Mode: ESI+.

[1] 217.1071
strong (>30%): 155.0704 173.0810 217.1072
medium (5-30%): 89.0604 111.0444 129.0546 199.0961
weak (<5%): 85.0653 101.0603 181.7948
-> Mass differences fit H2O to 199.0961. [M+H]+ of C10H16O5; best candidate, uncertain: Lactone G (AA-DEG), O=C1CCCCC(=O)OCCOCCO1. This scan alone may not settle the call. Eluted at 21.1 min.
Possible structures for C10H16O5 [M+H]+ (probability): Lactone G (AA-DEG), O=C1CCCCC(=O)OCCOCCO1 58%; not listed 42%

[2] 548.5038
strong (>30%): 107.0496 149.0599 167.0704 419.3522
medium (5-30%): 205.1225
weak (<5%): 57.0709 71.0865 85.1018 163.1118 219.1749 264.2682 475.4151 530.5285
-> Main product ions: 419.3522 C27H47O3+, 167.0704 C9H11O3+, 149.0599 C9H9O2+, 107.0496 C7H7O+. Likely Irganox 1076, CCCCCCCCCCCCCCCCCCOC(=O)CCc1cc(C(C)(C)C)c(O)c(C(C)(C)C)c1 or a close isomer (C35H62O3, [M+NH4]+). Eluted at 21.1 min.
Possible structures for C35H62O3 [M+NH4]+ (probability): Irganox 1076, CCCCCCCCCCCCCCCCCCOC(=O)CCc1cc(C(C)(C)C)c(O)c(C(C)(C)C)c1 73%; octadecyl 3-(2,3-ditert-butyl-4-hydroxyphenyl)propanoate, CCCCCCCCCCCCCCCCCCOC(=O)CCc1ccc(O)c(C(C)(C)C)c1C(C)(C)C 5%; not listed 22%

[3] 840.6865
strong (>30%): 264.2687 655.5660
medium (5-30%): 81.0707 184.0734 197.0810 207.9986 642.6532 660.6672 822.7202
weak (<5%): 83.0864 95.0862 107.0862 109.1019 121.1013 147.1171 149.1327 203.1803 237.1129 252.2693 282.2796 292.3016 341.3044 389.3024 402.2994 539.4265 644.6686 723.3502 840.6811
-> Best ion formula, uncertain: C49H95NO7P+. Another ion of the same compound would help confirm this. Eluted at 21.1 min.

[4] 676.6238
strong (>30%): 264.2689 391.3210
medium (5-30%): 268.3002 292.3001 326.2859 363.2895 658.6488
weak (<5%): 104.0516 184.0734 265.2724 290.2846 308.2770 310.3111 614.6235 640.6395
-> Peaks explained: 391.3210 C25H43O3+, 264.2689 C18H34N+. Best ion formula, uncertain: C43H82NO4+. Eluted at 21.2 min.

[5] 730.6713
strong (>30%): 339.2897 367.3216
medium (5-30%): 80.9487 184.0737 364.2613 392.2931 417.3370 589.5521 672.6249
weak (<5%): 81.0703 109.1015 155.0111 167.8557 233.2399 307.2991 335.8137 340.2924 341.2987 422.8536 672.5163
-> Formula candidates: C47H88NO4+ (63% of fragment height). Under C47H88NO4+: peaks explained: 417.3370 C27H45O3+, 367.3216 C23H43O3+, 339.2897 C21H39O3+. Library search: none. Eluted at 21.2 min.

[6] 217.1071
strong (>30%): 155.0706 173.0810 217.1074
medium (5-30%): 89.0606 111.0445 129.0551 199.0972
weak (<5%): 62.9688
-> Mass differences fit H2O to 199.0972. [M+H]+ of C10H16O5; best candidate, uncertain: Lactone G (AA-DEG), O=C1CCCCC(=O)OCCOCCO1. This scan alone may not settle the call. Eluted at 21.3 min.
Possible structures for C10H16O5 [M+H]+ (probability): Lactone G (AA-DEG), O=C1CCCCC(=O)OCCOCCO1 58%; not listed 42%

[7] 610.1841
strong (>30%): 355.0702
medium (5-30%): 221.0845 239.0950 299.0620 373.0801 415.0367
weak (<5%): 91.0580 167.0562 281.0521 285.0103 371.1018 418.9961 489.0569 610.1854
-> Reads as siloxane background ion. Eluted at 21.3 min.

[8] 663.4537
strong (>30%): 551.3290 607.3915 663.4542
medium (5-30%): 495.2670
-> Mass differences fit C4H8 to 607.3915. Fragments: 607.3915 C38H56O4P+, 551.3290 C34H48O4P+, 495.2670 C30H40O4P+. Likely Tris(2,4-di-tert-butylphenyl)phosphate, CC(C)(C)c1ccc(OP(=O)(Oc2ccc(C(C)(C)C)cc2C(C)(C)C)Oc2ccc(C(C)(C)C)cc2C(C)(C)C)c(C(C)(C)C)c1 (C42H63O4P, [M+H]+). Eluted at 21.3 min.
Possible structures for C42H63O4P [M+H]+ (probability): Tris(2,4-di-tert-butylphenyl)phosphate, CC(C)(C)c1ccc(OP(=O)(Oc2ccc(C(C)(C)C)cc2C(C)(C)C)Oc2ccc(C(C)(C)C)cc2C(C)(C)C)c(C(C)(C)C)c1 78%; not listed 22%

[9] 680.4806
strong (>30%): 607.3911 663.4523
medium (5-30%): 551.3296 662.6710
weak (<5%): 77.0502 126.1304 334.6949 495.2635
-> Mass differences fit NH3 to 663.4523. Assigned ions: 663.4523 C42H64O4P+, 607.3911 C38H56O4P+, 551.3296 C34H48O4P+. Likely Tris(2,4-di-tert-butylphenyl)phosphate, CC(C)(C)c1ccc(OP(=O)(Oc2ccc(C(C)(C)C)cc2C(C)(C)C)Oc2ccc(C(C)(C)C)cc2C(C)(C)C)c(C(C)(C)C)c1 or a close isomer (C42H63O4P, [M+NH4]+). Eluted at 21.3 min.
Possible structures for C42H63O4P [M+NH4]+ (probability): Tris(2,4-di-tert-butylphenyl)phosphate, CC(C)(C)c1ccc(OP(=O)(Oc2ccc(C(C)(C)C)cc2C(C)(C)C)Oc2ccc(C(C)(C)C)cc2C(C)(C)C)c(C(C)(C)C)c1 36%; tris(3,5-ditert-butylphenyl) phosphate, CC(C)(C)c1cc(OP(=O)(Oc2cc(C(C)(C)C)cc(C(C)(C)C)c2)Oc2cc(C(C)(C)C)cc(C(C)(C)C)c2)cc(C(C)(C)C)c1 4%; not listed 60%

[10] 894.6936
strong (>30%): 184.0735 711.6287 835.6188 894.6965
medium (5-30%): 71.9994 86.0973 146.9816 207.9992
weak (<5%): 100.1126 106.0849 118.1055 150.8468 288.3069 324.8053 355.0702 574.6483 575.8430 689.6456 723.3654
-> Mass differences fit C3H9N to 835.6188. Main product ions: 835.6188 C49H88O8P+, 711.6287 C47H83O4+, 689.6456 C45H85O4+, 100.1126 C6H14N+, 86.0973 C5H12N+. Probably PC 44:4, C52H96NO8P, as [M+H]+. Eluted at 21.3 min.

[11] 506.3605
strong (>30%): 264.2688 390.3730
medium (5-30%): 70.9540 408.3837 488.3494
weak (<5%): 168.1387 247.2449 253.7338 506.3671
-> Mass differences fit H2O to 488.3494, H3PO4 to 408.3837. Fragment formulas: 488.3494 C26H51NO5P+, 408.3837 C26H50NO2+, 264.2688 C18H34N+. Probably CerP 26:1;O2, C26H52NO6P, as [M+H]+. Eluted at 21.3 min.

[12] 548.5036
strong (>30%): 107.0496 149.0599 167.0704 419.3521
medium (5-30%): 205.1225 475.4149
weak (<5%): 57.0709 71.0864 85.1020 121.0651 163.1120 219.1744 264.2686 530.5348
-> Main product ions: 419.3521 C27H47O3+, 149.0599 C9H9O2+, 107.0496 C7H7O+. Likely Irganox 1076, CCCCCCCCCCCCCCCCCCOC(=O)CCc1cc(C(C)(C)C)c(O)c(C(C)(C)C)c1 or a close isomer (C35H62O3, [M+NH4]+). Eluted at 21.4 min.
Possible structures for C35H62O3 [M+NH4]+ (probability): Irganox 1076, CCCCCCCCCCCCCCCCCCOC(=O)CCc1cc(C(C)(C)C)c(O)c(C(C)(C)C)c1 73%; octadecyl 3-(2,3-ditert-butyl-4-hydroxyphenyl)propanoate, CCCCCCCCCCCCCCCCCCOC(=O)CCc1ccc(O)c(C(C)(C)C)c1C(C)(C)C 5%; not listed 22%

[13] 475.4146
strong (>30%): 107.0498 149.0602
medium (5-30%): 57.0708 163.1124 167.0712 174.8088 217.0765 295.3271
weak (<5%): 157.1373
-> Fragments: 149.0602 C9H9O2+, 107.0498 C7H7O+. Likely octadecyl 3-(3-tert-butyl-4-hydroxyphenyl)propanoate, CCCCCCCCCCCCCCCCCCOC(=O)CCc1ccc(O)c(C(C)(C)C)c1 or a close isomer (C31H54O3, [M+H]+). Class: Fatty Acyls. Eluted at 21.4 min.
Possible structures for C31H54O3 [M+H]+ (probability): octadecyl 3-(3-tert-butyl-4-hydroxyphenyl)propanoate, CCCCCCCCCCCCCCCCCCOC(=O)CCc1ccc(O)c(C(C)(C)C)c1 71%; tetradecyl 3-(3,5-ditert-butyl-4-hydroxyphenyl)propanoate, CCCCCCCCCCCCCCOC(=O)CCc1cc(C(C)(C)C)c(O)c(C(C)(C)C)c1 4%; not listed 25%

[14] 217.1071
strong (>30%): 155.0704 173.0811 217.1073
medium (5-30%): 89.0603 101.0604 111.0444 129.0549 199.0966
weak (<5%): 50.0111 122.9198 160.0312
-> Mass differences fit H2O to 199.0966. [M+H]+ of C10H16O5; best candidate, uncertain: Lactone G (AA-DEG), O=C1CCCCC(=O)OCCOCCO1. This scan alone may not settle the call. Eluted at 21.5 min.
Possible structures for C10H16O5 [M+H]+ (probability): Lactone G (AA-DEG), O=C1CCCCC(=O)OCCOCCO1 58%; not listed 42%

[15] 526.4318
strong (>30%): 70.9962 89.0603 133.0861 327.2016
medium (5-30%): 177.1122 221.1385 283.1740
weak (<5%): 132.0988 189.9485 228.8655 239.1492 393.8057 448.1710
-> Main product ions: 327.2016 C14H31O8+, 239.1492 C10H23O6+. Ion C27H60NO8+, likely [M+NH4]+ of C27H56O8; structure open. Class: Organooxygen compounds. Eluted at 21.5 min.

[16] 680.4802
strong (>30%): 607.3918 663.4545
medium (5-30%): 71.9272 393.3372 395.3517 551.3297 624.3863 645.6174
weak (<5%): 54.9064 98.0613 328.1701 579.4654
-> Mass differences fit NH3 to 663.4545. Assigned ions: 663.4545 C42H64O4P+, 607.3918 C38H56O4P+, 551.3297 C34H48O4P+. Best ion formula, uncertain: C42H67NO4P+. Eluted at 21.6 min.
Possible structures for C42H63O4P [M+NH4]+ (probability): Tris(2,4-di-tert-butylphenyl)phosphate, CC(C)(C)c1ccc(OP(=O)(Oc2ccc(C(C)(C)C)cc2C(C)(C)C)Oc2ccc(C(C)(C)C)cc2C(C)(C)C)c(C(C)(C)C)c1 30%; not listed 70%

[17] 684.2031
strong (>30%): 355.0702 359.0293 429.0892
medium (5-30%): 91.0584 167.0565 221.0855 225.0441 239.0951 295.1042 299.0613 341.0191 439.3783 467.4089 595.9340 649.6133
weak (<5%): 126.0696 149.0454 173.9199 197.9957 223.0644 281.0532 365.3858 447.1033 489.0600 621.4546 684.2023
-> Reads as siloxane background ion. Eluted at 21.6 min.

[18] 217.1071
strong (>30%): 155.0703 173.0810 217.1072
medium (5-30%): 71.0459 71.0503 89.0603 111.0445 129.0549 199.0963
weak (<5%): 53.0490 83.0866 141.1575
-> Mass differences fit H2O to 199.0963, C6H10O4 to 71.0503. [M+H]+ of C10H16O5; best candidate, uncertain: Lactone G (AA-DEG), O=C1CCCCC(=O)OCCOCCO1. This scan alone may not settle the call. Eluted at 21.6 min.
Possible structures for C10H16O5 [M+H]+ (probability): Lactone G (AA-DEG), O=C1CCCCC(=O)OCCOCCO1 58%; not listed 42%

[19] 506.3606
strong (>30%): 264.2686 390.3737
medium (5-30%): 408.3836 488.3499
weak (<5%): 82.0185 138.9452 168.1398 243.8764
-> Mass differences fit H2O to 488.3499, H3PO4 to 408.3836. Fragment formulas: 488.3499 C26H51NO5P+, 408.3836 C26H50NO2+, 264.2686 C18H34N+. Probably CerP 26:1;O2, C26H52NO6P, as [M+H]+. Eluted at 21.7 min.

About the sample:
Species: Mus musculus
Instrument: Q Exactive
Run details: material: whole brain; genotype: wild type; extract: chloroform lipid extract, 3x diluted
Dataset: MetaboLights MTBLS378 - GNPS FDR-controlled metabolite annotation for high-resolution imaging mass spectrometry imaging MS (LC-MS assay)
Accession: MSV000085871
